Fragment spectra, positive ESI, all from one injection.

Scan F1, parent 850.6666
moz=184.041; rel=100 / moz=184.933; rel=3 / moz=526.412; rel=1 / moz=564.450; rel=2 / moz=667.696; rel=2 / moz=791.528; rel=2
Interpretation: Best ion formula, uncertain: C50H93NO7P+. RT = 1371 s

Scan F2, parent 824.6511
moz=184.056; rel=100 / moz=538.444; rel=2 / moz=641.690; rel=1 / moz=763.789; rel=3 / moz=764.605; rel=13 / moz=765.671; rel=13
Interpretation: Best ion formula, uncertain: C48H91NO7P+. A better scan would help confirm this. RT = 1373 s

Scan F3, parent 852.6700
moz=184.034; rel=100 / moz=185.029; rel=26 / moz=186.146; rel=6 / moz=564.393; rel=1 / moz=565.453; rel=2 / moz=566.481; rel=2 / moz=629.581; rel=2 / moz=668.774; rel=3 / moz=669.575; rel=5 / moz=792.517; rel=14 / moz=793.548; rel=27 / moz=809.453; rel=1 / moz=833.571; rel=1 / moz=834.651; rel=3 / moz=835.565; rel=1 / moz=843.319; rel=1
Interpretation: Best ion formula, uncertain: C50H93NO7P+. The selected precursor is its M+2 isotope peak. RT = 1374 s

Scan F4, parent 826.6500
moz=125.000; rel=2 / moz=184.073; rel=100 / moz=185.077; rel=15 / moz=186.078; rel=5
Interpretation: A weak lead: PC O-40:4, C48H90NO7P, [M+H]+. The selected precursor is its M+2 isotope peak. RT = 1377 s

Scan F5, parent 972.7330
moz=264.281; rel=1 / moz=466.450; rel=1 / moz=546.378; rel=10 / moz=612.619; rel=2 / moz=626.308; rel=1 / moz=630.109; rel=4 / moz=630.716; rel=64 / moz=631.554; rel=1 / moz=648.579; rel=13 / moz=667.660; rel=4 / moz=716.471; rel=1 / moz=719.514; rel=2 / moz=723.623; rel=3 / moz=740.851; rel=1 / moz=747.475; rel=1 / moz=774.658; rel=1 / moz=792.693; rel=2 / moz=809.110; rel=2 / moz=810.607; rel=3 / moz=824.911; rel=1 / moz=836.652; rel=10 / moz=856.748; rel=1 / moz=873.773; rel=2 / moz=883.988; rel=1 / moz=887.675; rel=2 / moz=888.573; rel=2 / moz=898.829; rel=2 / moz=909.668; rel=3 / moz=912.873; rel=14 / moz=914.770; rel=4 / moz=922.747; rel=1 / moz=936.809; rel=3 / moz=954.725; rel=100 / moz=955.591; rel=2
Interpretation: Probably Hex2Cer 42:2;O2, C54H101NO13, as [M+H]+. A better scan would help confirm this. RT = 1379 s.
Fragment ions: 648.579 C37H78NO7+; 667.660 C43H87O4+; 954.725 C54H100NO12+ (loss of H2O)

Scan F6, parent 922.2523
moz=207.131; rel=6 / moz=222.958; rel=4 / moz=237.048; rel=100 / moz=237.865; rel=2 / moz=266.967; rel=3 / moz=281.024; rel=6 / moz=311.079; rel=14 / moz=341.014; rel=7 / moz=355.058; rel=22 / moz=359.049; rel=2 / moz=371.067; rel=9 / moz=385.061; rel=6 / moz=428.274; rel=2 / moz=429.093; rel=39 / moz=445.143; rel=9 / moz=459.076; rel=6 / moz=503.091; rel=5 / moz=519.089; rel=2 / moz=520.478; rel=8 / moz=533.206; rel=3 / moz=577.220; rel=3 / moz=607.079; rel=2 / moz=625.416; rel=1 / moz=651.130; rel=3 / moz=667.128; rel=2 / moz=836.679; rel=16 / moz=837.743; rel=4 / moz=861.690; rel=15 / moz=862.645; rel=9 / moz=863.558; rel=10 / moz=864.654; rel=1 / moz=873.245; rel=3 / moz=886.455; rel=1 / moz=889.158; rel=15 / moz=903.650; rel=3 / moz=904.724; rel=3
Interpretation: Reads as siloxane background ion. A better scan would help confirm this. RT = 1379 s

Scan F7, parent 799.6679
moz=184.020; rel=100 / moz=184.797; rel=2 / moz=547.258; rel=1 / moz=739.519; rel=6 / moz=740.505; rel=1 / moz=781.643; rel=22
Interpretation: Best ion formula, uncertain: C46H92N2O6P+. A better scan would help confirm this. RT = 1381 s

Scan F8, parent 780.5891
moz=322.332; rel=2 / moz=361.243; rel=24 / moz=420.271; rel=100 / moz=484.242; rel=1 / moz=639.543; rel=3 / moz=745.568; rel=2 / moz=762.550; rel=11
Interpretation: Composition C45H83NO7P+; not identified further. A better scan would help confirm this. RT = 1382 s

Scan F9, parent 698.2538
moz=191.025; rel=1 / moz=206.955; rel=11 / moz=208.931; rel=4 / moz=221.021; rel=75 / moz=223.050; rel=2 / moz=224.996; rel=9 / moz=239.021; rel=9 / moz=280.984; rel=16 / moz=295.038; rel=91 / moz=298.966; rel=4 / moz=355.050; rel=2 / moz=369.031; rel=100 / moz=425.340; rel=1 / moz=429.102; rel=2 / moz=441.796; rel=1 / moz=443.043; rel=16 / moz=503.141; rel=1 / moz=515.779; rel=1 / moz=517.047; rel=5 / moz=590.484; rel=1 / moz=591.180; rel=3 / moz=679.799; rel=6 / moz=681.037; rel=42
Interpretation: Reads as siloxane background ion. A better scan would help confirm this. RT = 1383 s

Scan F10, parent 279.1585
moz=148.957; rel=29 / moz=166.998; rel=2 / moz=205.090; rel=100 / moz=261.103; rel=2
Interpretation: Best ion formula, uncertain: C16H23O4+. Much of the strong signal is not assigned to this ion. RT = 1383 s

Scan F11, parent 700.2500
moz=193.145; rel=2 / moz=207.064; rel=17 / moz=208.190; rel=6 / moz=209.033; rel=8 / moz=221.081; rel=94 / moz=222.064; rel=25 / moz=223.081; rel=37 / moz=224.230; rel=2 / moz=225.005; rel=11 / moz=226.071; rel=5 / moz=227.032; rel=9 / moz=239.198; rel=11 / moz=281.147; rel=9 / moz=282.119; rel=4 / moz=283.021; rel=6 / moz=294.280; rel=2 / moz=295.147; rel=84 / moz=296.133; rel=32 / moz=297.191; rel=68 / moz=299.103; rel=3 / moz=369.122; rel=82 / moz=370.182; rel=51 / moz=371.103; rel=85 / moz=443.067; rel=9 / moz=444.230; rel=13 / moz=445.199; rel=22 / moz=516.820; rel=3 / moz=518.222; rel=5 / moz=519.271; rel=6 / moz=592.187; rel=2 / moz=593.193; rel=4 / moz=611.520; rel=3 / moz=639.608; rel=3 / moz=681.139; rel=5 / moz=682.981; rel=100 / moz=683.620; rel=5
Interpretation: Reads as siloxane background ion. A better scan would help confirm this. RT = 1384 s

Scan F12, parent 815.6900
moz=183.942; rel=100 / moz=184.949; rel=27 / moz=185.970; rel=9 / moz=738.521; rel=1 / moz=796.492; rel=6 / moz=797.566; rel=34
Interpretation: Best ion formula, uncertain: C47H94N2O6P+. The selected precursor is its M+2 isotope peak. RT = 1385 s

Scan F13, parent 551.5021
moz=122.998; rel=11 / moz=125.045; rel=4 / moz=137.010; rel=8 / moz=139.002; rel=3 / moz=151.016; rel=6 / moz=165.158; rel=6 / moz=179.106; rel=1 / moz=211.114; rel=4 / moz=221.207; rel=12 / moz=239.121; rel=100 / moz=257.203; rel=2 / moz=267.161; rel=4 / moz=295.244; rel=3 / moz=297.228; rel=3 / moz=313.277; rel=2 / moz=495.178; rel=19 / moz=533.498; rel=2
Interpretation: Composition C35H67O4+; not identified further. A better scan would help confirm this. Much of the strong signal is not assigned to this ion. RT = 1386 s

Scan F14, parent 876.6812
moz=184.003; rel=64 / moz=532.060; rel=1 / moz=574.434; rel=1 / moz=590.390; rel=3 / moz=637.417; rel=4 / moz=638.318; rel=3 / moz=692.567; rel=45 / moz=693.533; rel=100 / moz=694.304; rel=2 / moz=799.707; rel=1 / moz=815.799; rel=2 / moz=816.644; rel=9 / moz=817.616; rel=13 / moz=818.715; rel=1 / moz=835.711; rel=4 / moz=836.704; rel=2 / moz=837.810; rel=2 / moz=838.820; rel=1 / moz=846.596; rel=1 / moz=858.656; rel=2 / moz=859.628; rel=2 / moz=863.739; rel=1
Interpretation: Best ion formula, uncertain: C52H95NO7P+. A better scan would help confirm this. RT = 1388 s

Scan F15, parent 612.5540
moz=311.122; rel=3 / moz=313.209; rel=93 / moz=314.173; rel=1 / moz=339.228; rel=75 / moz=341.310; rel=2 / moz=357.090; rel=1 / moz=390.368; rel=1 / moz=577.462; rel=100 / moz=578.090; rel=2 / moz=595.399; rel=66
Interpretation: Composition C37H74NO5+; not identified further. A better scan would help confirm this. Much of the strong signal is not assigned to this ion. RT = 1397 s

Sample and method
Instrument: LTQ Velos ETD
Run type: pooled QC
Method: LC-MS/MS lipidomics, positive mode
Data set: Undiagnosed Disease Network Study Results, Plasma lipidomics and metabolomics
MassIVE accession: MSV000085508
